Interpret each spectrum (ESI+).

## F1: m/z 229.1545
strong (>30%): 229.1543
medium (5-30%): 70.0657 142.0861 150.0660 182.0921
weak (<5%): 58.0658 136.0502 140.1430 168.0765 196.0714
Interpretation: Composition C11H21N2O3+; not identified further. RT 1.6 min.

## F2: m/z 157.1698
strong (>30%): 58.0659 [C3H8N+] 140.1432 [C9H18N+] 157.1697 [C9H21N2+ (precursor)]
medium (5-30%): 110.0715
weak (<5%): 59.0693 70.0657 83.0497 84.0813 98.0967 116.0707
Interpretation: [M+H]+ of C9H20N2; best candidate, uncertain: 4-Amino-2,2,6,6-tetramethylpyridine, CC1(C)CC(N)CC(C)(C)N1. RT 1.6 min.
Structure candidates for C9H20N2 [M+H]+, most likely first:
4-Amino-2,2,6,6-tetramethylpyridine, CC1(C)CC(N)CC(C)(C)N1 0.53
none of these 0.47

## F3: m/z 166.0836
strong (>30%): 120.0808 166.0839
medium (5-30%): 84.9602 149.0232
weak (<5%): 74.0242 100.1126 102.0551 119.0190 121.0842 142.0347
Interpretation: Composition C7H13NNaO2+; not identified further. Another ion of the same compound would help confirm this. RT 1.6 min.

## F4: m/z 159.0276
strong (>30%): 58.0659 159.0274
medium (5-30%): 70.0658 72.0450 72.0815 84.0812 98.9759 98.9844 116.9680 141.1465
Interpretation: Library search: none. Formula: undetermined. RT 1.6 min.

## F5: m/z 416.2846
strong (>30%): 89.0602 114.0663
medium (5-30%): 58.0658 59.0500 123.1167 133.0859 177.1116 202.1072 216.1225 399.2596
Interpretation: C18H42NO9+; most likely C18H38O9 as [M+NH4]+. No structure assigned. RT 1.6 min.

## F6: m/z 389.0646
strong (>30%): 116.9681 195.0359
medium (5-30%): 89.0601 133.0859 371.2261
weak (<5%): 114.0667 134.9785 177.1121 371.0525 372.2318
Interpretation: The ion at 195.0359 would be the monomer if this is a proton-bound dimer. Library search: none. Formula: undetermined. Small ions: 133.0859 C6H13O3+, 89.0601 C4H9O2+. Possible markers: 89.0601 (polyethylene glycol unit). RT 1.7 min.

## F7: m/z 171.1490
strong (>30%): 58.0659 [C3H8N+] 89.0714 [C3H9N2O+] 140.0453 171.1489 [C9H19N2O+ (precursor)]
medium (5-30%): 72.0450 [C3H6NO+] 83.0860 [C6H11+] 96.0811 [C6H10N+] 112.0507 114.0915 [C6H12NO+] 154.1225 [C9H16NO+]
Interpretation: C9H19N2O+; most likely C9H18N2O as [M+H]+. No structure assigned. RT 1.7 min.
Structure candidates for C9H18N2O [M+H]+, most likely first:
6-amino-N-cyclopropylhexanamide, NCCCCCC(=O)NC1CC1 0.35
none of these 0.65

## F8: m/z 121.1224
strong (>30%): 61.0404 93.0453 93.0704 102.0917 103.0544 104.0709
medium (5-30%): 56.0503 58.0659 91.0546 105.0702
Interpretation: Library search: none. Formula: undetermined. RT 1.7 min.

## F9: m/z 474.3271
strong (>30%): 89.0602 [C4H9O2+] 133.0858 [C6H13O3+] 457.3019 [C21H45O10+]
medium (5-30%): 59.0499 [C3H7O+] 87.0445 [C4H7O2+] 103.0757 [C5H11O2+] 114.0664 147.1010 [C7H15O3+] 177.1120 [C8H17O4+] 474.3328 [C21H48NO10+ (precursor)]
Interpretation: C21H48NO10+; most likely C21H44O10 as [M+NH4]+. No structure assigned. RT 1.7 min.

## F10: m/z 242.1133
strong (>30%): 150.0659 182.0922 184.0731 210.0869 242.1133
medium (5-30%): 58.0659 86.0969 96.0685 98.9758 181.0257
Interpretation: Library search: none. Formula: undetermined. Mass differences fit CH4O to 210.0869, C2H4O2 to 182.0922. Small ions: 86.0969 C5H12N+. RT 1.7 min.

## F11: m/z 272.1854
strong (>30%): 58.0659 [C3H8N+] 272.1851 [C14H26NO4+ (precursor)]
medium (5-30%): 85.0289 [C4H5O2+] 123.1169 [C9H15+] 128.0706 [C6H10NO2+] 136.0480 140.1430 [C9H18N+] 150.0657 159.0276 226.0820
Interpretation: C14H26NO4+; most likely C14H25NO4 as [M+H]+. No structure assigned. RT 1.7 min.
Structure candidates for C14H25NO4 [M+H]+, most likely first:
CC1(C)CC(OC(=O)CCCC(=O)O)CC(C)(C)N1 0.44
COC(=O)CCC(=O)OC1CC(C)(C)NC(C)(C)C1 0.16
CC(CC(=O)OC1CC(C)(C)NC(C)(C)C1)C(=O)O 0.06
none of these 0.34

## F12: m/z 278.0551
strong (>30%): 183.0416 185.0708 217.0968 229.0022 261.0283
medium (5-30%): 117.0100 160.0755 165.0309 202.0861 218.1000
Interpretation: Probably not a sample metabolite as such: calcium adduct ion, CaC9H15N2O4Na+. RT 1.7 min.

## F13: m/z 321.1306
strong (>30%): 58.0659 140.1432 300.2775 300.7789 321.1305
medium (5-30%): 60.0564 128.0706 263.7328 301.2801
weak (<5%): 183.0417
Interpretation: Best ion formula, uncertain: C12H26KO7+. Another ion of the same compound would help confirm this. Some main peaks are unassigned, so the spectrum may be mixed. RT 1.7 min.

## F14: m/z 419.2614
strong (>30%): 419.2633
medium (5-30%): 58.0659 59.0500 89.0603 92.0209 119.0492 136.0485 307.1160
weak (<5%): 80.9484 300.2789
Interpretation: Best ion formula, uncertain: C19H40NaO8+. Another ion of the same compound would help confirm this. RT 1.7 min.

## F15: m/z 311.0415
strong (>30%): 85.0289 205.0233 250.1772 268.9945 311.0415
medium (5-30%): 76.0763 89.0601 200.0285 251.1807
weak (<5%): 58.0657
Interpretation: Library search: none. Formula: undetermined. Mass differences fit C3H6 to 268.9945. Small ions: 89.0601 C4H9O2+, 85.0289 C4H5O2+, 76.0763 C3H10NO+. RT 1.7 min.

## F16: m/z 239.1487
strong (>30%): 89.0602 [C4H9O2+ (piece *CCOCCO)] 133.0859 [C6H13O3+ (piece *CCOCCOCCO)] 140.1432
medium (5-30%): 58.0659 116.9681 126.1277 239.1492 [C10H23O6+ (precursor)]
weak (<5%): 117.9713 177.1119 [C8H17O4+ (piece *CCOCCOCCOCCO)] 196.0387
Interpretation: Likely pentaethylene glycol, OCCOCCOCCOCCOCCO (C10H22O6, [M+H]+). RT 1.7 min.
Structure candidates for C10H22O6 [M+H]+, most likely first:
pentaethylene glycol, OCCOCCOCCOCCOCCO 0.71
2-[2-[1-[2-(2-hydroxyethoxy)ethoxy]ethoxy]ethoxy]ethanol, CC(OCCOCCO)OCCOCCO 0.03
none of these 0.26

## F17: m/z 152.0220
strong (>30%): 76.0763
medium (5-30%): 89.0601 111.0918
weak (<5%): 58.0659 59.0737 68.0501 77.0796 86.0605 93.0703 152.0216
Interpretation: Best ion formula, uncertain: C4H7KN3O+. Another ion of the same compound would help confirm this. Some main peaks are unassigned, so the spectrum may be mixed. RT 1.7 min.

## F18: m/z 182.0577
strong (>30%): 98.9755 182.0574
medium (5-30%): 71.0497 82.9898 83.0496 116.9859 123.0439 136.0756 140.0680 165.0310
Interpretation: Best ion formula, uncertain: C10H9NNaO+. Another ion of the same compound would help confirm this. RT 1.7 min.

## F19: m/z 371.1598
strong (>30%): 58.0659 [C3H8N+] 120.0808 [C8H10N+] 146.0598 [C9H8NO+] 178.0859 [C10H12NO2+]
medium (5-30%): 59.0499 [C3H7O+] 89.0601 133.0858 140.1432 166.0859 [C9H12NO2+] 223.0341
Interpretation: Likely COC(=O)NC(Cc1ccccc1)C(=O)NC(Cc1ccccc1)C(=O)O or a close isomer (C20H22N2O5, [M+H]+). Class: Carboxylic acids and derivatives. RT 1.7 min.
Structure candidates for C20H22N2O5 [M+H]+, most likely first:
COC(=O)NC(Cc1ccccc1)C(=O)NC(Cc1ccccc1)C(=O)O 0.75
none of these 0.25

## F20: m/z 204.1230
strong (>30%): 85.0289 [C4H5O2+] 172.0714 204.1227 [C9H18NO4+ (precursor)]
medium (5-30%): 60.0816 [C3H10N+] 72.0450 [C3H6NO+] 101.0714 104.0709 [C4H10NO2+] 112.0507 145.0493 [C6H9O4+] 188.0703
Interpretation: [M]+ of C9H18NO4; a weak lead is Acetylcarnitine, CC(=O)OC(CC(=O)O)C[N+](C)(C)C or something close to it. RT 1.7 min.
Structure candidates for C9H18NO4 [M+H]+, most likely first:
Acetylcarnitine, CC(=O)OC(CC(=O)O)C[N+](C)(C)C 0.30
none of these 0.70

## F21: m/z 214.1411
strong (>30%): 214.1411 [C9H21NNaO3+ (precursor)]
medium (5-30%): 58.0659 [C3H8N+] 142.0862 168.0766
weak (<5%): 110.0715 123.1169 [C9H15+] 136.0506 140.1430 [C9H18N+] 196.1695
Interpretation: Best ion formula, uncertain: C9H21NNaO3+. RT 1.8 min.

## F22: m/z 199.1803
strong (>30%): 74.0971 [C4H12N+] 98.9757 123.1168 [C9H15+] 126.0913 [C7H12NO+] 199.1803 [C11H23N2O+ (precursor)]
medium (5-30%): 58.0659 [C3H8N+] 84.0812 [C5H10N+] 100.0761 [C5H10NO+] 116.9860 182.1539 [C11H20NO+]
Interpretation: C11H23N2O+; most likely C11H22N2O as [M+H]+. No structure assigned. RT 1.8 min.
Structure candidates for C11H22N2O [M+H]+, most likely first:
N-(2,2,6,6-tetramethylpiperidin-4-yl)acetamide, CC(=O)NC1CC(C)(C)NC(C)(C)C1 0.41
none of these 0.59

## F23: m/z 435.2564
strong (>30%): 435.2564 [C19H40NaO9+ (precursor)]
medium (5-30%): 58.0659 59.0499 [C3H7O+] 89.0601 [C4H9O2+] 103.0393 [C4H7O3+] 103.0757 [C5H11O2+] 133.0855 [C6H13O3+] 136.0482 300.2773 321.1303
Interpretation: Best ion formula, uncertain: C19H40NaO9+. Another ion of the same compound would help confirm this. RT 1.8 min.

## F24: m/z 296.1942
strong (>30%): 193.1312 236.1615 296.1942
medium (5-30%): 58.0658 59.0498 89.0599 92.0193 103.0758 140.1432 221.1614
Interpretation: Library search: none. Formula: undetermined. Small ions: 140.1432 C9H18N+, 103.0758 C5H11O2+, 89.0599 C4H9O2+, 59.0498 C3H7O+. Possible markers: 89.0599 (polyethylene glycol unit). RT 1.8 min.

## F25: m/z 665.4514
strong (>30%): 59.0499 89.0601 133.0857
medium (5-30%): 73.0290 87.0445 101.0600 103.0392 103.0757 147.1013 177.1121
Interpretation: Best ion formula, uncertain: C30H66NO14+. What was isolated is the M+1 isotope of that ion. RT 1.8 min.

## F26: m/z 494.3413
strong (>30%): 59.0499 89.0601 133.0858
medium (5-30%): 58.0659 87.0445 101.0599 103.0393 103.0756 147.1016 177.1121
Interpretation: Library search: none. Formula: undetermined. Small ions: 147.1016 C7H15O3+, 133.0858 C6H13O3+, 103.0756 C5H11O2+, 103.0393 C4H7O3+, 101.0599 C5H9O2+, 89.0601 C4H9O2+, 87.0445 C4H7O2+. Possible markers: 133.0858 (polyethylene glycol unit), 89.0601 (polyethylene glycol unit). RT 1.8 min.

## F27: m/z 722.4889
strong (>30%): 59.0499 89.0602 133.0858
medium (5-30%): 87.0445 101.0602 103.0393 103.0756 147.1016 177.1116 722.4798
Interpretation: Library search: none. Formula: undetermined. Small ions: 147.1016 C7H15O3+, 133.0858 C6H13O3+, 103.0756 C5H11O2+, 103.0393 C4H7O3+, 101.0602 C5H9O2+, 89.0602 C4H9O2+, 87.0445 C4H7O2+. Possible markers: 133.0858 (polyethylene glycol unit), 89.0602 (polyethylene glycol unit). RT 1.8 min.

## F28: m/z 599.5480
strong (>30%): 58.0659 [C3H8N+] 140.1431 [C9H18N+] 599.5472 [C35H67N8+ (precursor)]
medium (5-30%): 348.2864 460.4113 487.4224
weak (<5%): 84.0813 374.3019 461.4141 486.4278 [C28H52N7+]
Interpretation: Best ion formula, uncertain: C35H67N8+. RT 1.8 min.
Structure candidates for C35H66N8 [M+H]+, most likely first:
CC(C)(C)CC(C)(C)Nc1nc2nc(n1)N(C1CC(C)(C)NC(C)(C)C1)CCCCCCN2C1CC(C)(C)NC(C)(C)C1 0.16
Cc1nc(NC2CCCCC2)nc(N(CCCCCCN(C)C2CC(C)(C)NC(C)(C)C2)C2CC(C)(C)NC(C)(C)C2)n1 0.10
none of these 0.74

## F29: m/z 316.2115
strong (>30%): 102.0917 [C5H12NO+] 316.2112 [C16H30NO5+ (precursor)]
medium (5-30%): 62.0608 [C2H8NO+] 81.0704 [C6H9+] 84.0812 [C5H10N+] 85.0290 [C4H5O2+] 115.0392 [C5H7O3+] 123.1168 [C9H15+] 216.1229 [C10H18NO4+]
weak (<5%): 128.1071 [C7H14NO+]
Interpretation: C16H30NO5+; most likely C16H29NO5 as [M+H]+. No structure assigned. RT 1.8 min.
Structure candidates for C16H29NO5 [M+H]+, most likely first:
COC(=O)CCC(=O)OCCN1C(C)(C)CC(O)CC1(C)C 0.11
CC1(C)CC(OC(=O)CCCC(=O)O)CC(C)(C)N1CCO (in silico) 0.03
COC(=O)CCC(=O)OC1CC(C)(C)N(CCO)C(C)(C)C1 (in silico) 0.03
none of these 0.83

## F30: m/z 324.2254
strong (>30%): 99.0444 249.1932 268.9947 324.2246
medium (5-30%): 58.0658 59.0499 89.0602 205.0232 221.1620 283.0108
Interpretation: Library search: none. Formula: undetermined. Mass differences fit C2H5NO2 to 249.1932. Small ions: 99.0444 C5H7O2+, 89.0602 C4H9O2+. Possible markers: 89.0602 (polyethylene glycol unit). RT 1.8 min.

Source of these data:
Organism: Homo sapiens
Mass spectrometer: Q-Exactive MS
Study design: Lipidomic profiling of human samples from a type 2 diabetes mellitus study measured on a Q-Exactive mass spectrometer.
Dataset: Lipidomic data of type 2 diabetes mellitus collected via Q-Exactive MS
